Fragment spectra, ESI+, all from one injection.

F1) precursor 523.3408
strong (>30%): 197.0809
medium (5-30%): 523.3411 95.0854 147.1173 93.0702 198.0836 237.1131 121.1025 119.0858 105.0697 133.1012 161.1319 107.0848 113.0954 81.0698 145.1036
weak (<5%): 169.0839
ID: Best ion formula, uncertain: C33H47O5+. Another ion of the same compound would help confirm this. Estimated probability 0.76. It comes off at 15.7 min.
Fragment ions: 81.0698 C6H9+ | 93.0702 C7H9+ | 95.0854 C7H11+ | 105.0697 C8H9+ | 107.0848 C8H11+ | 113.0954 C7H13O+ | 119.0858 C9H11+ | 133.1012 C10H13+ | 147.1173 C11H15+ | 161.1319 C12H17+ | 197.0809 C10H13O4+ | 237.1131 C13H17O4+ | 523.3411 C33H47O5+ precursor

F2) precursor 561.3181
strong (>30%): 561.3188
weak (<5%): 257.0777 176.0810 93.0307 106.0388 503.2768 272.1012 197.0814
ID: Ranked ion formulas (unconfirmed): C33H46NaO6+, score 0.17. It comes off at 16.5 min.

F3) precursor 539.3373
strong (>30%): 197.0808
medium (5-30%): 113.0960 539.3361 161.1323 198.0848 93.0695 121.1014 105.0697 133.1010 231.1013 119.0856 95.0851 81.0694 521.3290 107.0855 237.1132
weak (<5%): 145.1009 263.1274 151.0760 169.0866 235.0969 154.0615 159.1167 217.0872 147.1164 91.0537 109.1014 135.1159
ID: Best ion formula, uncertain: C33H47O6+. Estimated probability 0.51. It comes off at 16.3 min.
Fragment ions: 81.0694 C6H9+ | 93.0695 C7H9+ | 95.0851 C7H11+ | 105.0697 C8H9+ | 107.0855 C8H11+ | 113.0960 C7H13O+ | 119.0856 C9H11+ | 121.1014 C9H13+ | 133.1010 C10H13+ | 145.1009 C11H13+ | 151.0760 C9H11O2+ | 159.1167 C12H15+ | 161.1323 C12H17+ | 169.0866 C9H13O3+ | 197.0808 C10H13O4+ | 231.1013 C14H15O3+ | 235.0969 C13H15O4+ | 263.1274 C15H19O4+ | 539.3361 C33H47O6+ precursor

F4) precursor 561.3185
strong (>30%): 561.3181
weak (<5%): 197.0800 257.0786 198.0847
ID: C33H46NaO6+; most likely C33H46O6 as [M+Na]+. No structure assigned. Another ion of the same compound would help confirm this. Estimated probability 0.81. It comes off at 16.2 min.
Fragment ions: 197.0800 C10H13O4+ | 257.0786 C13H14NaO4+ | 561.3181 C33H46NaO6+ precursor

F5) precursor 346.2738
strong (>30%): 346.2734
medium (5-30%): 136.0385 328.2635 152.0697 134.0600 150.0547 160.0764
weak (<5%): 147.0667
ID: C22H36NO2+; most likely C22H35NO2 as [M+H]+. No structure assigned. Estimated probability 0.75. It comes off at 15.7 min.
Fragment ions: 134.0600 C8H8NO+ | 136.0385 C7H6NO2+ | 150.0547 C8H8NO2+ | 152.0697 C8H10NO2+ | 160.0764 C10H10NO+ | 328.2635 C22H34NO+ loss of H2O | 346.2734 C22H36NO2+ precursor

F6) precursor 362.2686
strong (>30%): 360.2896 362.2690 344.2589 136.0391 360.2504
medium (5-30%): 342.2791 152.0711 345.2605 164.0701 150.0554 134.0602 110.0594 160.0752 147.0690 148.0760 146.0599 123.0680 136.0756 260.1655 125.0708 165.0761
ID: Composition C22H36NO3+; not identified further. It comes off at 16.3 min.

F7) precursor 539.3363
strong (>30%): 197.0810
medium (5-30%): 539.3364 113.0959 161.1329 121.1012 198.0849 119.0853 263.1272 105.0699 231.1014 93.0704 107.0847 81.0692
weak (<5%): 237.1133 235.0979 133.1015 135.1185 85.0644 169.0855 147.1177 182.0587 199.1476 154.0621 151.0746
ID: Best ion formula, uncertain: C33H47O6+. Estimated probability 0.51. It comes off at 16.2 min.
Fragment ions: 81.0692 C6H9+ | 85.0644 C5H9O+ | 93.0704 C7H9+ | 105.0699 C8H9+ | 107.0847 C8H11+ | 113.0959 C7H13O+ | 119.0853 C9H11+ | 121.1012 C9H13+ | 133.1015 C10H13+ | 161.1329 C12H17+ | 197.0810 C10H13O4+ | 231.1014 C14H15O3+ | 263.1272 C15H19O4+ | 539.3364 C33H47O6+ precursor

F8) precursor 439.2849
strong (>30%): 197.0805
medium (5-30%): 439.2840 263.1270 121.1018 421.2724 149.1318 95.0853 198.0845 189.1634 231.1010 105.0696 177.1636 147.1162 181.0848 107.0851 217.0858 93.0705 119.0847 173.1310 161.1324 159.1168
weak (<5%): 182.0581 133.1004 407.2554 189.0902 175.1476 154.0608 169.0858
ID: Ranked ion formulas (unconfirmed): C28H39O4+, score 0.89. Under C28H39O4+: fragment formulas: 421.2724 C28H37O3+, 263.1270 C15H19O4+, 231.1010 C14H15O3+, 217.0858 C13H13O3+, 197.0805 C10H13O4+, 189.1634 C14H21+, 189.0902 C12H13O2+, 177.1636 C13H21+, 175.1476 C13H19+, 169.0858 C9H13O3+, 161.1324 C12H17+, 159.1168 C12H15+, 149.1318 C11H17+, 147.1162 C11H15+, 133.1004 C10H13+, 121.1018 C9H13+, 119.0847 C9H11+, 107.0851 C8H11+, 105.0696 C8H9+, 95.0853 C7H11+, 93.0705 C7H9+. It comes off at 16.1 min.

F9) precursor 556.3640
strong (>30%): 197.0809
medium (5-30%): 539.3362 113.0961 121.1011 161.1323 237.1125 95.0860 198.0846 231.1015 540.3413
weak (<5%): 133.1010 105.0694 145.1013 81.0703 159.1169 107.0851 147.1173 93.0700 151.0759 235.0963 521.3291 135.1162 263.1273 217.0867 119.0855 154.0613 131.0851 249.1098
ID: C33H50NO6+; most likely C33H46O6 as [M+NH4]+. No structure assigned. Estimated probability 0.86. It comes off at 16.3 min.
Fragment ions: 81.0703 C6H9+ | 95.0860 C7H11+ | 105.0694 C8H9+ | 113.0961 C7H13O+ | 121.1011 C9H13+ | 133.1010 C10H13+ | 145.1013 C11H13+ | 159.1169 C12H15+ | 161.1323 C12H17+ | 197.0809 C10H13O4+ | 231.1015 C14H15O3+ | 237.1125 C13H17O4+ | 539.3362 C33H47O6+ loss of NH3

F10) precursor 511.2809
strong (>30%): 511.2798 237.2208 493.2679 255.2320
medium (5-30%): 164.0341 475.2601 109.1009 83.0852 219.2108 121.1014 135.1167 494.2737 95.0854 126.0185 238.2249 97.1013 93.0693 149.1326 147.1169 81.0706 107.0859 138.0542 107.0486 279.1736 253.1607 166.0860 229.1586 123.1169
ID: Best ion formula, uncertain: C29H39N2O6+. Estimated probability 0.50. It comes off at 15.7 min.
Fragment ions: 81.0706 C6H9+ | 83.0852 C6H11+ | 93.0693 C7H9+ | 95.0854 C7H11+ | 97.1013 C7H13+ | 107.0486 C7H7O+ | 107.0859 C8H11+ | 109.1009 C8H13+ | 121.1014 C9H13+ | 123.1169 C9H15+ | 126.0185 C5H4NO3+ | 135.1167 C10H15+ | 138.0542 C7H8NO2+ | 147.1169 C11H15+ | 149.1326 C11H17+ | 164.0341 C8H6NO3+ | 166.0860 C9H12NO2+ | 219.2108 C16H27+ | 229.1586 C16H21O+ | 237.2208 C16H29O+ | 255.2320 C16H31O2+ | 279.1736 C20H23O+ | 475.2601 C29H35N2O4+ loss of 2 H2O | 493.2679 C29H37N2O5+ loss of H2O | 511.2798 C29H39N2O6+ precursor

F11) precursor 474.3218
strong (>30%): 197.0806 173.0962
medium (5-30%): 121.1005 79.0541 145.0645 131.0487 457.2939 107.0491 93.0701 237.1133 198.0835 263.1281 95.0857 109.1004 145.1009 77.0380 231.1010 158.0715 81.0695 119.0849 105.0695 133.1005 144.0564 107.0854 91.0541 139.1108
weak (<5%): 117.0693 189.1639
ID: C28H44NO5+; most likely C28H40O5 as [M+NH4]+. No structure assigned. Estimated probability 0.76. It comes off at 16.1 min.
Fragment ions: 77.0380 C6H5+ | 79.0541 C6H7+ | 81.0695 C6H9+ | 91.0541 C7H7+ | 93.0701 C7H9+ | 95.0857 C7H11+ | 105.0695 C8H9+ | 107.0491 C7H7O+ | 107.0854 C8H11+ | 109.1004 C8H13+ | 117.0693 C9H9+ | 119.0849 C9H11+ | 121.1005 C9H13+ | 131.0487 C9H7O+ | 133.1005 C10H13+ | 139.1108 C9H15O+ | 145.0645 C10H9O+ | 145.1009 C11H13+ | 173.0962 C12H13O+ | 189.1639 C14H21+ | 197.0806 C10H13O4+ | 231.1010 C14H15O3+ | 263.1281 C15H19O4+ | 457.2939 C28H41O5+ loss of NH3

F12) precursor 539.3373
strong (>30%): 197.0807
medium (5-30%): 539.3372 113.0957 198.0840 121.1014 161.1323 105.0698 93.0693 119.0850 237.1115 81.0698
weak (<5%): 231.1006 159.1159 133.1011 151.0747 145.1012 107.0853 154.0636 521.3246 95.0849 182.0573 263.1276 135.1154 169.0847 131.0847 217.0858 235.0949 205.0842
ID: Best ion formula, uncertain: C33H47O6+. Estimated probability 0.51. It comes off at 16.2 min.
Fragment ions: 81.0698 C6H9+ | 93.0693 C7H9+ | 105.0698 C8H9+ | 113.0957 C7H13O+ | 119.0850 C9H11+ | 121.1014 C9H13+ | 133.1011 C10H13+ | 159.1159 C12H15+ | 161.1323 C12H17+ | 197.0807 C10H13O4+ | 231.1006 C14H15O3+ | 237.1115 C13H17O4+ | 539.3372 C33H47O6+ precursor

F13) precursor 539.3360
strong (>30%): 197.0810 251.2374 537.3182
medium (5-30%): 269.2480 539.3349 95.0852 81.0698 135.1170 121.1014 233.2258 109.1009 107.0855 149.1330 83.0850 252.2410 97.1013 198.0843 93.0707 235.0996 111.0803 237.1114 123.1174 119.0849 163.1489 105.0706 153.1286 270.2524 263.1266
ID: Low-mass fragments fit 149.1330 C11H17+, 135.1170 C10H15+, 123.1174 C9H15+, 121.1014 C9H13+, 119.0849 C9H11+, 111.0803 C7H11O+, 109.1009 C8H13+, 107.0855 C8H11+, 97.1013 C7H13+, 95.0852 C7H11+, 83.0850 C6H11+, 81.0698 C6H9+. It comes off at 16.5 min.

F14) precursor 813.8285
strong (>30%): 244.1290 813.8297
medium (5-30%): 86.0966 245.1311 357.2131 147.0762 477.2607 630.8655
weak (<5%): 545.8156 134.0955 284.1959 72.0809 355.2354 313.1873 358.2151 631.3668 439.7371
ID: Low-mass fragments fit 147.0762 C5H11N2O3+, 86.0966 C5H12N+. It comes off at 15.8 min.

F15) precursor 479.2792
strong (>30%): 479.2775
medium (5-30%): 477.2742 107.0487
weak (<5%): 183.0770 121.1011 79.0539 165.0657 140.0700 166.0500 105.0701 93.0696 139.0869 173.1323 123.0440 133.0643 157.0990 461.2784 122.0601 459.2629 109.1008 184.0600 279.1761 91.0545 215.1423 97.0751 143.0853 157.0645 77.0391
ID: Low-mass fragments fit 173.1323 C13H17+, 143.0853 C11H11+, 139.0869 C7H11N2O+, 123.0440 C7H7O2+, 122.0601 C7H8NO+, 121.1011 C9H13+, 109.1008 C8H13+, 105.0701 C8H9+, 93.0696 C7H9+, 91.0545 C7H7+, 79.0539 C6H7+, 77.0391 C6H5+. It comes off at 16.1 min.

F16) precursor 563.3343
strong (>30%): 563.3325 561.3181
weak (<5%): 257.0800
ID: Best ion formula, uncertain: C33H48NaO6+. It comes off at 15.8 min.

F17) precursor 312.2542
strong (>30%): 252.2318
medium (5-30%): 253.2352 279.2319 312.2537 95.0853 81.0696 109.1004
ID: Best ion formula, uncertain: C18H34NO3+. Estimated probability 0.57. It comes off at 15.8 min.
Fragment ions: 81.0696 C6H9+ | 95.0853 C7H11+ | 109.1004 C8H13+ | 252.2318 C16H30NO+ loss of C2H4O2 | 312.2537 C18H34NO3+ precursor

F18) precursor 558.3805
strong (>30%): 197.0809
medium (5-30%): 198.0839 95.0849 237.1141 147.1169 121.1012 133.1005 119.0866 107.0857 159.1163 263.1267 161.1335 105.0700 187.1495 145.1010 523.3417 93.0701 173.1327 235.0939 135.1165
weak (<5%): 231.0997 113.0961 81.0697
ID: C33H52NO6+; most likely C33H48O6 as [M+NH4]+. No structure assigned. Estimated probability 0.85. It comes off at 15.7 min.
Fragment ions: 81.0697 C6H9+ | 93.0701 C7H9+ | 95.0849 C7H11+ | 105.0700 C8H9+ | 107.0857 C8H11+ | 113.0961 C7H13O+ | 121.1012 C9H13+ | 133.1005 C10H13+ | 135.1165 C10H15+ | 145.1010 C11H13+ | 147.1169 C11H15+ | 159.1163 C12H15+ | 161.1335 C12H17+ | 173.1327 C13H17+ | 197.0809 C10H13O4+ | 263.1267 C15H19O4+ | 523.3417 C33H47O5+ loss of H2O + NH3

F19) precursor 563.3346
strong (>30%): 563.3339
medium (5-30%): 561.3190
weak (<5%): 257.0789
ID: Best ion formula, uncertain: C33H48NaO6+. It comes off at 15.7 min.

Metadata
Species: Pseudoalteromonas
MS platform: impact II
Extract: dried (lyophilized) material
Material: bacterial culture from coral isolate
